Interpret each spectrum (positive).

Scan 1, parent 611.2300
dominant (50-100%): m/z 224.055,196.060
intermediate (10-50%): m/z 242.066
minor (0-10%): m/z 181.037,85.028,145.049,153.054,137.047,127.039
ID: Ranked ion formulas (unconfirmed): C24H39N2O16+, score 0.40. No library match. Retention time: 1.9 min.

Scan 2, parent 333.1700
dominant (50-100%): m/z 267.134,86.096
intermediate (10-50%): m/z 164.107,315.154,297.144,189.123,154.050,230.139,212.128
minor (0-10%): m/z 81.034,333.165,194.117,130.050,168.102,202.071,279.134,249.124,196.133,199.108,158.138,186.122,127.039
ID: Low-mass fragments fit 164.107 C10H14NO+, 130.050 C5H8NO3+, 86.096 C5H12N+, 81.034 C5H5O+. Formula: undetermined. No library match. Retention time: 0.5 min.

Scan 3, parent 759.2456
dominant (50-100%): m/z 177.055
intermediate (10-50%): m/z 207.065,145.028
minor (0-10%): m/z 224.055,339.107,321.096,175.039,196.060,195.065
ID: Ranked ion formulas (unconfirmed): C29H47N2O19S+, score 0.84; C33H47N2O14S2+, score 0.14. Under C29H47N2O19S+: fragment formulas: 339.107 C16H19O8+, 224.055 C10H10NO5+, 207.065 C11H11O4+, 177.055 C10H9O3+, 145.028 C9H5O2+. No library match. Retention time: 2.9 min.

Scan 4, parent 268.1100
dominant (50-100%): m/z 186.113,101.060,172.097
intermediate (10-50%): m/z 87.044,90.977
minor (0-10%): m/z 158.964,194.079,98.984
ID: Low-mass fragments fit 101.060 C5H9O2+, 87.044 C4H7O2+. Formula: undetermined. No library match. Retention time: 6.8 min.

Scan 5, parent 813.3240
dominant (50-100%): m/z 147.044 [C9H7O2+],177.055 [C10H9O3+]
intermediate (10-50%): m/z 335.091 [C20H15O5+],145.028 [C9H5O2+],213.055 [C13H9O3+],367.118,175.039 [C10H7O3+],265.155 [C14H21N2O3+]
minor (0-10%): m/z 119.049 [C8H7O+],263.139 [C14H19N2O3+],247.120,390.135 [C23H20NO5+],323.091,291.064,178.062,85.028,117.033,439.180,323.130,207.065,107.049,359.049
ID: Best ion formula, uncertain: C44H49N2O13+. This ion alone may not settle the call. Retention time: 3.9 min.

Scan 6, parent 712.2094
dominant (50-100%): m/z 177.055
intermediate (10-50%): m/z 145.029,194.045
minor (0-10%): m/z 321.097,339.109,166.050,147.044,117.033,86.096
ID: Ranked ion formulas (unconfirmed): C31H38NO18+, score 0.43. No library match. Retention time: 2.9 min.

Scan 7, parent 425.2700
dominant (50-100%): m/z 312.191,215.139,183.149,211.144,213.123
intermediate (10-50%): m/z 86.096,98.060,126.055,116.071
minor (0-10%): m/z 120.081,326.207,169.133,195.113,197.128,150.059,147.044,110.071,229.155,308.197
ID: Low-mass fragments fit 120.081 C8H10N+, 116.071 C5H10NO2+, 98.060 C5H8NO+, 86.096 C5H12N+. Formula: undetermined. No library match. Retention time: 2.2 min.

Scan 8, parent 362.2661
dominant (50-100%): m/z 362.266 [C20H37NNaO3+ (precursor)]
intermediate (10-50%): m/z 189.113,139.112 [C9H15O+],125.096 [C8H13O+],157.122 [C9H17O2+],171.102 [C9H15O3+ loss of C11H22NNa]
minor (0-10%): m/z 229.144,97.101 [C7H13+],81.070 [C6H9+],121.101 [C9H13+],129.019,93.070 [C7H9+],186.084,121.929,249.167,339.214,264.172,81.941
ID: Best ion formula, uncertain: C20H37NNaO3+. This ion alone may not settle the call. Retention time: 4.8 min.

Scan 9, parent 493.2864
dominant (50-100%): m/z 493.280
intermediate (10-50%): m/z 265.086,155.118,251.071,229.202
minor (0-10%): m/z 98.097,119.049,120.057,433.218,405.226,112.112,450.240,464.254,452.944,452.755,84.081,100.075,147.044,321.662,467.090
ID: Low-mass fragments fit 155.118 C8H15N2O+, 112.112 C7H14N+, 98.097 C6H12N+, 84.081 C5H10N+. Formula: undetermined. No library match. Retention time: 4.4 min.

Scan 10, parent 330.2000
dominant (50-100%): m/z 229.155 [C11H21N2O3+ loss of C4H7NO2]
intermediate (10-50%): m/z 171.113 [C8H15N2O2+ loss of C7H13NO3],330.202 [C15H28N3O5+ (precursor)],199.108 [C9H15N2O3+ loss of C6H13NO2],86.096 [C5H12N+],187.144 [C9H19N2O2+ loss of C6H9NO3],116.071 [C5H10NO2+],156.077 [C6H10N3O2+ loss of C9H18O3]
minor (0-10%): m/z 106.050 [C3H8NO3+],312.190,153.102 [C8H13N2O+ loss of C7H15NO4],183.149 [C10H19N2O+ loss of C5H9NO4],197.129 [C10H17N2O2+ loss of C5H11NO3],110.071 [C5H8N3+],84.044 [C4H6NO+],132.102 [C6H14NO2+ loss of C9H14N2O3],155.082 [C7H11N2O2+ loss of C8H17NO3],215.139 [C10H19N2O3+ loss of C5H9NO2],98.060 [C5H8NO+],127.086 [C6H11N2O+],181.097,126.055
ID: Ion C15H28N3O5+, likely [M+H]+ of C15H27N3O5; structure open. Retention time: 1.5 min.
Ranked candidates for C15H27N3O5 [M+H]+: Thr-Pro-Ile, CCC(C)C(NC(=O)C1CCCN1C(=O)C(N)C(C)O)C(=O)O (0.19); Thr-Pro-Leu, CC(C)CC(NC(=O)C1CCCN1C(=O)C(N)C(C)O)C(=O)O (0.05); other (0.76)

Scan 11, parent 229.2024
dominant (50-100%): m/z 229.202 [C11H25N4O+ (precursor)],155.118 [C8H15N2O+ loss of C3H10N2]
intermediate (10-50%): m/z 116.070,86.096 [C5H12N+ loss of C6H13N3O],113.071 [C5H9N2O+ loss of C6H16N2],112.112 [C7H14N+ loss of C4H11N3O],212.176 [C11H22N3O+ loss of NH3]
minor (0-10%): m/z 201.123,181.096,144.065,84.081,202.108,129.139,212.193,174.788
ID: Ion C11H25N4O+, likely [M+H]+ of C11H24N4O; structure open. Retention time: 2.3 min.
Ranked candidates for C11H24N4O [M+H]+: NCCCNCCCCN1CCCNC1=O (in silico) (0.15); N-(3-aminopropyl)-N'-(3-isocyanatopropyl)butane-1,4-diamine, NCCCNCCCCNCCCN=C=O (0.03); other (0.82)

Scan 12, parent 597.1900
dominant (50-100%): m/z 207.065 [C11H11O4+]
intermediate (10-50%): m/z 177.055 [C10H9O3+],175.039 [C10H7O3+]
minor (0-10%): m/z 86.096 [C5H12N+],194.045 [C9H8NO4+],147.044 [C9H7O2+],351.106 [C17H19O8+],145.029 [C9H5O2+],224.056,530.639,110.034,147.831
ID: Ion C26H33N2O14+, likely [M+NH4]+ of C26H29NO14; structure open. Retention time: 3.2 min.

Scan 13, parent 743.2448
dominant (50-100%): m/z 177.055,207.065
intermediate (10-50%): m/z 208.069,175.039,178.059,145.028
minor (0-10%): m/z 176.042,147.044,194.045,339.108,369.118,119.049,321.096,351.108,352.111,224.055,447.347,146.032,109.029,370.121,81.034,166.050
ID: Ranked ion formulas (unconfirmed): C39H39N2O13+, score 0.10; C27H43N4O20+, score 0.08. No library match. Retention time: 2.9 min.

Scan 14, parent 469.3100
dominant (50-100%): m/z 89.060,133.086
intermediate (10-50%): m/z 104.053 [C4H10NS+],452.365,90.063,134.089,283.176,177.112,85.101 [C6H13+],284.178
minor (0-10%): m/z 447.346,238.144 [C13H20NO3+],178.115,258.250,81.070,435.881,192.137,86.105,137.096,155.105,85.061
ID: Ion C25H45N2O4S+, likely [M+H]+ of C25H44N2O4S; structure open. Class: Carboxylic acids and derivatives. This scan alone may not settle the call. Retention time: 5.5 min.
Ranked candidates for C25H44N2O4S [M+H]+: CCCCCC=CCC=CCCCCCCCC(=O)NC(CCSC)C(=O)NCC(=O)O (in silico) (0.13); other (0.87)

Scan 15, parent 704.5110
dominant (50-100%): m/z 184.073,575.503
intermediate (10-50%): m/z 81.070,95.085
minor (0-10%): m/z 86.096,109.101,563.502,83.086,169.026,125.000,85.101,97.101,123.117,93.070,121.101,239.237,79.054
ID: Low-mass fragments fit 109.101 C8H13+, 95.085 C7H11+, 86.096 C5H12N+, 83.086 C6H11+, 81.070 C6H9+. Formula: undetermined. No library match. Retention time: 5.5 min.

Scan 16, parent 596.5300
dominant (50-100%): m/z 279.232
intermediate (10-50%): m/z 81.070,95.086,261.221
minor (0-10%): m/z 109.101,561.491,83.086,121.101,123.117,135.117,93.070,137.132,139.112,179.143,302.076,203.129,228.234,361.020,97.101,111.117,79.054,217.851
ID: Low-mass fragments fit 137.132 C10H17+, 135.117 C10H15+, 123.117 C9H15+, 121.101 C9H13+, 109.101 C8H13+, 95.086 C7H11+, 93.070 C7H9+, 83.086 C6H11+, 81.070 C6H9+. Formula: undetermined. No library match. Retention time: 6.5 min.

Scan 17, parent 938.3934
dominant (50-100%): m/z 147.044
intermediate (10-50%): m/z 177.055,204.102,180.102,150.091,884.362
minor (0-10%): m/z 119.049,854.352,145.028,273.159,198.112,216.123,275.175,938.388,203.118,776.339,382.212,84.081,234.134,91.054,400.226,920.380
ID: Losses from the precursor: 3 H2O to 884.362. Low-mass fragments fit 150.091 C9H12NO+. Formula: undetermined. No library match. Retention time: 2.7 min.

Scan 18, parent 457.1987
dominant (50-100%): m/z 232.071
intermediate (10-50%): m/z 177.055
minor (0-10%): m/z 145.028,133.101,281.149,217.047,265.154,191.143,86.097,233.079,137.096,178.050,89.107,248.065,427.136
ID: Low-mass fragments fit 133.101 C10H13+, 86.097 C5H12N+. Formula: undetermined. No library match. Retention time: 3.0 min.

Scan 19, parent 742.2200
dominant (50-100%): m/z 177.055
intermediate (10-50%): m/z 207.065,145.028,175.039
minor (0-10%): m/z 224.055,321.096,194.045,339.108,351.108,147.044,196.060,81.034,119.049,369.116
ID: Ranked ion formulas (unconfirmed): C32H40NO19+, score 0.66. Top candidate: [M+NH4]+ of C32H36O19. Under C32H40NO19+: main product ions: 339.108 C16H19O8+, 321.096 C16H17O7+, 224.055 C10H10NO5+, 207.065 C11H11O4+, 194.045 C9H8NO4+, 177.055 C10H9O3+, 175.039 C10H7O3+, 145.028 C9H5O2+. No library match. Retention time: 2.9 min.

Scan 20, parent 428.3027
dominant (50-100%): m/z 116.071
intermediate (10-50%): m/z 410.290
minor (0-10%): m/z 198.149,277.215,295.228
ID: Low-mass fragments fit 116.071 C5H10NO2+. Formula: undetermined. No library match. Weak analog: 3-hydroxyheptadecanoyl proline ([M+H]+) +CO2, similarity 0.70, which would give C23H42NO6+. Retention time: 3.5 min.

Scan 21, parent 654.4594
dominant (50-100%): m/z 439.357,421.346
intermediate (10-50%): m/z 217.159 [C15H21O+],367.299,203.179 [C15H23+],95.085 [C7H11+],161.132 [C12H17+],147.116 [C11H15+],159.116 [C12H15+],121.101 [C9H13+],189.164 [C14H21+],145.101 [C11H13+],123.116 [C9H15+],119.086 [C9H11+],201.164 [C15H21+],109.101 [C8H13+],175.148 [C13H19+],413.341 [C28H45O2+],457.368 [C30H49O3+ loss of C6H15NO6]
minor (0-10%): m/z 219.174 [C15H23O+],135.116 [C10H15+],339.269 [C24H35O+]
ID: Ion C36H64NO9+, likely [M+NH4]+ of C36H60O9; structure open. Retention time: 4.7 min.

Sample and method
Source: Zea mays, Bacillus subtilis
Mass spectrometer: Q-Exactive
Preparation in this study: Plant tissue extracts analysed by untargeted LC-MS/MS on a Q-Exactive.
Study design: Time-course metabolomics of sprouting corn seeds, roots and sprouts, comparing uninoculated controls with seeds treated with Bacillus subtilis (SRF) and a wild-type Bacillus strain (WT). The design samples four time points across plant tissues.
Run details: time: time point T3; material: seed
Dataset: Corn Time Laps II
MassIVE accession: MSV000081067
